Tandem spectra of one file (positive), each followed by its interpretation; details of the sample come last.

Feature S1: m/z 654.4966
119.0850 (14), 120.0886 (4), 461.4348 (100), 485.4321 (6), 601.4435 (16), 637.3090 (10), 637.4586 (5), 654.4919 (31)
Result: C37H68NO8+; most likely C37H64O8 as [M+NH4]+. No structure assigned. Confidence 0.77. Elutes at 322 s.

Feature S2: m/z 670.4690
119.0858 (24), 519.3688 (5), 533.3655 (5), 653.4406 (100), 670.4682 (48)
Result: Mass differences fit NH3 to 653.4406. C40H64NO7+; most likely C40H60O7 as [M+NH4]+. No structure assigned. Confidence 0.79. Elutes at 323 s.
Possible structures for C40H60O7 [M+NH4]+ (probability): 0.30 CCCCCCCCCCCCCCCCCC(=O)OCC(O)C1OC(c2ccc(C)cc2)OC2COC(c3ccc(C)cc3)OC21 | 0.03 CCCCCCCCCCCCCCCCCC(=O)OCC(O)C1OC(c2ccc(C)c(C)c2)OC2COC(c3ccccc3)OC21 (in silico) | 0.03 CCCCCCCCCCCCCCCC(=O)OCC(O)C1OC(c2ccc(CC)cc2)OC2COC(c3ccc(CC)cc3)OC21 (in silico) | 0.64 something else

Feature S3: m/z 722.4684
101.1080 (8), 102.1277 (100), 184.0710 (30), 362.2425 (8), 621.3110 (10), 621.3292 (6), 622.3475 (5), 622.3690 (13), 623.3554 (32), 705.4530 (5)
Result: Low-mass fragments fit 102.1277 C6H16N+, 101.1080 C5H13N2+. No confident formula. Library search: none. Elutes at 323 s.

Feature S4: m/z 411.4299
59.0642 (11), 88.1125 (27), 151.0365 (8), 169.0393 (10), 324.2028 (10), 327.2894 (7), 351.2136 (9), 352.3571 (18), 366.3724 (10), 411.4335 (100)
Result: Mass differences fit C2H7N to 366.3724, C3H9N to 352.3571. Low-mass fragments fit 88.1125 C5H14N+. No confident formula. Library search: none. Elutes at 324 s.

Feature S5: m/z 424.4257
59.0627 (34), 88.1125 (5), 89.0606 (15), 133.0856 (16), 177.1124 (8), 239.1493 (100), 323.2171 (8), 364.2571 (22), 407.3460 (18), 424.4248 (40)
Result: Low-mass fragments fit 89.0606 C4H9O2+, 88.1125 C5H14N+. No confident formula. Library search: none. Elutes at 325 s.

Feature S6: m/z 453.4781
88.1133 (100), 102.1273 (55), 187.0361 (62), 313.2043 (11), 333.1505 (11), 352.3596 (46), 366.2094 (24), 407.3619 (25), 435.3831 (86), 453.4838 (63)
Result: Tentative composition C29H61N2O+. A better scan would help confirm this. Elutes at 325 s.

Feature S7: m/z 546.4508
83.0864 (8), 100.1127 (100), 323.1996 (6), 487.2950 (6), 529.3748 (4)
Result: Low-mass fragments fit 100.1127 C6H14N+, 83.0864 C6H11+. No confident formula. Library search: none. Elutes at 326 s.

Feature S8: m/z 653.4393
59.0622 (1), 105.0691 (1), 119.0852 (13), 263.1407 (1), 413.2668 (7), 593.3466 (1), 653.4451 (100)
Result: Tentative composition C40H61O7+. Another ion of the same compound would help confirm this. Confidence 0.72. Elutes at 326 s.

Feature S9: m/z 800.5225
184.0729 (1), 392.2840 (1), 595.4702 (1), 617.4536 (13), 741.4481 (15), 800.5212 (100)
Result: Mass differences fit C3H9N to 741.4481. Tentatively the lipid PC 36:6 (C44H76NO8P, [M+Na]+). Confidence 0.60. Elutes at 328 s.

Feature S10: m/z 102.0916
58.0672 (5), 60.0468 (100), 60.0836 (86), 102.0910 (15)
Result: Tentative composition C5H12NO+. Elutes at 329 s.

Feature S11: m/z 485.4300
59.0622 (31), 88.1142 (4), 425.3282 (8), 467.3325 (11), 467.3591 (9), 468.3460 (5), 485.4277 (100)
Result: Tentative composition C28H57N2O4+. Another ion of the same compound would help confirm this. Elutes at 330 s.

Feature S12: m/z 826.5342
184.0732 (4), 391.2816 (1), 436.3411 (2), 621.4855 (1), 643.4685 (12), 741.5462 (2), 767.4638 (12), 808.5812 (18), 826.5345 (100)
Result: Mass differences fit C3H9N to 767.4638. Ion formula C46H78NNaO8P+; adduct and structure open. Likely class: Glycerophospholipids. Confidence 0.99. Elutes at 331 s.

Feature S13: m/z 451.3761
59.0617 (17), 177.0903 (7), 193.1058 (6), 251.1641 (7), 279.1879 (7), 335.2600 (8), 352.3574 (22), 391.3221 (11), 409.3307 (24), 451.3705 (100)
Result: Mass differences fit C3H6 to 409.3307. No confident formula. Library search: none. Elutes at 332 s.

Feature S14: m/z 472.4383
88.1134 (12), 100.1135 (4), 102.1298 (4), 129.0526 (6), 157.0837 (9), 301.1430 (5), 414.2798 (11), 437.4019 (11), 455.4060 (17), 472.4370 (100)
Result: Mass differences fit H2O + NH3 to 437.4019. Tentative composition C28H58NO4+. A better scan would help confirm this. Elutes at 332 s.

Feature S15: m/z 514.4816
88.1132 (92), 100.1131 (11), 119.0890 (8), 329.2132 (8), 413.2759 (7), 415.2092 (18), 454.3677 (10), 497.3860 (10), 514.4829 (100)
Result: Low-mass fragments fit 100.1131 C6H14N+, 88.1132 C5H14N+. Tentative formulas, best first: C31H64NO4+ (score 0.24, explains 35%). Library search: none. Elutes at 332 s.

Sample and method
Organism or sample type: Rattus norvegicus
Time: 4 week of age
Treatment: untrained control
Strain: low capacity runner (LCR)
Material: plasma
Sex: Male
Method: RP LC-QTOF
Project: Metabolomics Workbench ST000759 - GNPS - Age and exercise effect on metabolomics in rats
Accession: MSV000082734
